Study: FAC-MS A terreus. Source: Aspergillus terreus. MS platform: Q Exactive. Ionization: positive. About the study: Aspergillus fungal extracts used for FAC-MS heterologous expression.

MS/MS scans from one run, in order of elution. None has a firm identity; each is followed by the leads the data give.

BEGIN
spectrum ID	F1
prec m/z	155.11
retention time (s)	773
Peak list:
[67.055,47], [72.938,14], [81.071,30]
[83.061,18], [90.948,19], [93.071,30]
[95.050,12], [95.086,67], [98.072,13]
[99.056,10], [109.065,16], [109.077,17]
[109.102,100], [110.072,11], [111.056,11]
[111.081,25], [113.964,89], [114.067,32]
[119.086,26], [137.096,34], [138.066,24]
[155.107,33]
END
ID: No annotation.

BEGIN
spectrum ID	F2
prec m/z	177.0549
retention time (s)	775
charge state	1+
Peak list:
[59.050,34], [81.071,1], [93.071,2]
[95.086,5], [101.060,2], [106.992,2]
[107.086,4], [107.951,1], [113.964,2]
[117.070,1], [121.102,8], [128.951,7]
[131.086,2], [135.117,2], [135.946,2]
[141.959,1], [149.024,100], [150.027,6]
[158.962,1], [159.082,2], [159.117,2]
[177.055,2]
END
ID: No confident match or formula.

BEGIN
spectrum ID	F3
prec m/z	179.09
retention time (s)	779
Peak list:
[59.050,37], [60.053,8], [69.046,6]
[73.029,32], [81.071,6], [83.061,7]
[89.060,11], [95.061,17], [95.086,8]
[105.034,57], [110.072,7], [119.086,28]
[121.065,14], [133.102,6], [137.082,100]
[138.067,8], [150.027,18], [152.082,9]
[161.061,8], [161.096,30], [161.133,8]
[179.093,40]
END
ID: By mass alone: 137.082 C6H9N4+, 133.102 C10H13+, 119.086 C9H11+, 110.072 C5H8N3+, 95.086 C7H11+, 95.061 C5H7N2+.

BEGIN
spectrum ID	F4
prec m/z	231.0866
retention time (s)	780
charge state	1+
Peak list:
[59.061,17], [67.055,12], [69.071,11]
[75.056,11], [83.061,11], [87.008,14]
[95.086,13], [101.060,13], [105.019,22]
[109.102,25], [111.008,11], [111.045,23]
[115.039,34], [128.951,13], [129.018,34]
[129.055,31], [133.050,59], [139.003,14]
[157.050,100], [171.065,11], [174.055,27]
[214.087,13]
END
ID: By mass alone: 171.065 C8H11O4+, 157.050 C7H9O4+, 133.050 C5H9O4+, 129.055 C6H9O3+, 129.018 C5H5O4+, 115.039 C5H7O3+, 111.045 C6H7O2+, 111.008 C5H3O3+, 105.019 C3H5O4+, 101.060 C5H9O2+, 95.086 C7H11+, 87.008 C3H3O3+.

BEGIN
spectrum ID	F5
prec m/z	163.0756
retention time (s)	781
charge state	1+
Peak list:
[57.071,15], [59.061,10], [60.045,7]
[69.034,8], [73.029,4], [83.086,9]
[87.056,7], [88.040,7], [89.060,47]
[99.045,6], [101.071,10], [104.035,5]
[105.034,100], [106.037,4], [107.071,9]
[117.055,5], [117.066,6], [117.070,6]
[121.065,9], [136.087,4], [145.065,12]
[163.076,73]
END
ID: By mass alone: 121.065 C8H9O+, 117.070 C9H9+, 89.060 C4H9O2+. Commonly read as 89.060 (polyethylene glycol unit), though other structures fit.

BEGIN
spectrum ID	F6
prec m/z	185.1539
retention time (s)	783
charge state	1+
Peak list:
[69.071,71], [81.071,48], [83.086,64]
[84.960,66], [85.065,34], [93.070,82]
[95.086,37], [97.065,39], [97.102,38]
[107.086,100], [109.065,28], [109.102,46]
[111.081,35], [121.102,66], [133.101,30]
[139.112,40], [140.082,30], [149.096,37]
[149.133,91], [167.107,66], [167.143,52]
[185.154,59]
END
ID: By mass alone: 167.143 C11H19O+, 139.112 C9H15O+, 111.081 C7H11O+, 109.102 C8H13+, 97.102 C7H13+, 97.065 C6H9O+, 95.086 C7H11+, 85.065 C5H9O+.

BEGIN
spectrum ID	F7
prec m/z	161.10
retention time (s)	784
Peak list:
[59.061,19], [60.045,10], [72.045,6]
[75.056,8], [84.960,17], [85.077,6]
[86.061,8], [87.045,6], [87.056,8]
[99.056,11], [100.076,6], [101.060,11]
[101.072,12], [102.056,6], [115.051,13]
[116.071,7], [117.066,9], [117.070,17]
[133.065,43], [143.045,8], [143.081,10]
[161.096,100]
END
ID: Not annotated.

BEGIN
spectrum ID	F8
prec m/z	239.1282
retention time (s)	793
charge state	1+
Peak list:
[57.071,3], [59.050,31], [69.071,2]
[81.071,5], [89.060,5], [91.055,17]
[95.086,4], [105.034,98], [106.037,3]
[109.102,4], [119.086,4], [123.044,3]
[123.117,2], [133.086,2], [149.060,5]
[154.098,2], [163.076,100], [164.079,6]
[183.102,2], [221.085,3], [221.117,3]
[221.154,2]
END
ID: By mass alone: 91.055 C7H7+, 89.060 C4H9O2+. Commonly read as 91.055 (benzyl or tropylium), though other structures fit.
